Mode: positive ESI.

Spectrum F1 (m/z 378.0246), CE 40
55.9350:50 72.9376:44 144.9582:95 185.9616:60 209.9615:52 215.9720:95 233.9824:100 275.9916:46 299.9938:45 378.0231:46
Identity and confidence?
Reads as inorganic or metal-containing ion. Retention 1.7 min.

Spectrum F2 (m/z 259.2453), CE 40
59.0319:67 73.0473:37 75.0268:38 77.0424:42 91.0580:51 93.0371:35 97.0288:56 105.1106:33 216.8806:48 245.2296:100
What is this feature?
No annotation. Retention 1.7 min.

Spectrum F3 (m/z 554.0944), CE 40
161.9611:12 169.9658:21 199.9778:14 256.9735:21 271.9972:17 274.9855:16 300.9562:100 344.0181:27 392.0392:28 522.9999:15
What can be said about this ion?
Reads as inorganic or metal-containing ion. Retention 1.8 min.

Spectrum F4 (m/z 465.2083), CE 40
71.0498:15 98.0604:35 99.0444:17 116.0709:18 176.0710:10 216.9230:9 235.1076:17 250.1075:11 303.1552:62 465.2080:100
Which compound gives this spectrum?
Tentatively COC1=C(NC(CCC(N)=O)COC2OC(CO)C(O)C(O)C2O)CC(O)(CO)CC1=O or a related isomer (C19H32N2O11, [M+H]+). Retention 1.7 min.
Candidates for C19H32N2O11 [M+H]+, with the chance of each: COC1=C(NC(CCC(N)=O)COC2OC(CO)C(O)C(O)C2O)CC(O)(CO)CC1=O 26%; COC1=C(NC(CCC(N)=O)COC2C(CO)OC(O)C(O)C2O)CC(O)(CO)CC1=O 13%; other 61%
Peak assignments: 71.0498 = C4H7O+; 98.0604 = C5H8NO+; 99.0444 = C5H7O2+; 116.0709 = C5H10NO2+; 176.0710 = C10H10NO2+; 235.1076 = C12H15N2O3+; 250.1075 = C13H16NO4+; 303.1552 = C13H23N2O6+; 465.2080 = C19H33N2O11+ precursor

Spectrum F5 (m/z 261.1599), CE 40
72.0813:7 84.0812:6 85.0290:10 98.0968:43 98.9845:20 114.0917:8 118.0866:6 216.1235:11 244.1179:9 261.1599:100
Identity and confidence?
By mass alone: 114.0917 C6H12NO+, 98.0968 C6H12N+, 85.0290 C4H5O2+, 84.0812 C5H10N+, 72.0813 C4H10N+. The spectrum may be mixed. Retention 1.7 min.

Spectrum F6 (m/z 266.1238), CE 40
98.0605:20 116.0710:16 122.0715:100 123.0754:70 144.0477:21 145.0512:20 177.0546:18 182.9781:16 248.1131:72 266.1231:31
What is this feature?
Likely formula C10H19NO7 ([M+H]+, ion C10H20NO7+). The spectrum may be mixed. Retention 1.7 min.

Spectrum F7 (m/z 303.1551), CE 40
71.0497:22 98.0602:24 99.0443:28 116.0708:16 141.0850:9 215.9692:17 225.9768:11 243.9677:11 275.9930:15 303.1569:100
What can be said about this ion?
[M+H]+ of C13H22N2O6; best candidate, uncertain: Mycosporine glutaminol, COC1=C(NC(CO)CCC(N)=O)CC(O)(CO)CC1=O. Likely class: Carboxylic acids and derivatives. This scan alone may not settle the call. Retention 1.8 min.
Candidates for C13H22N2O6 [M+H]+, with the chance of each: Mycosporine glutaminol, COC1=C(NC(CO)CCC(N)=O)CC(O)(CO)CC1=O 58%; Mycosporine-ornithine, COC1=C(NCCCC(N)C(=O)O)CC(O)(CO)CC1=O 6%; other 36%
Peak assignments: 71.0497 = C4H7O+; 98.0602 = C5H8NO+; 99.0443 = C5H7O2+; 116.0708 = C5H10NO2+; 303.1569 = C13H23N2O6+ precursor

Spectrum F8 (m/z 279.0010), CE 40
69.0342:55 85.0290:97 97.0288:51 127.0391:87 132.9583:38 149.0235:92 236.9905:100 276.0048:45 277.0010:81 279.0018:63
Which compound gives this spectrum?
Reads as metal adduct ion. The spectrum may be mixed. Retention 1.7 min.

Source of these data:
Source: Triticum aestivum
MS platform: Thermo Q Exactive HF-X Orbitrap
Material: grain
Extract: 80% methanol
Strain: Zhoumai 22
Method: positive polarity, C18
Run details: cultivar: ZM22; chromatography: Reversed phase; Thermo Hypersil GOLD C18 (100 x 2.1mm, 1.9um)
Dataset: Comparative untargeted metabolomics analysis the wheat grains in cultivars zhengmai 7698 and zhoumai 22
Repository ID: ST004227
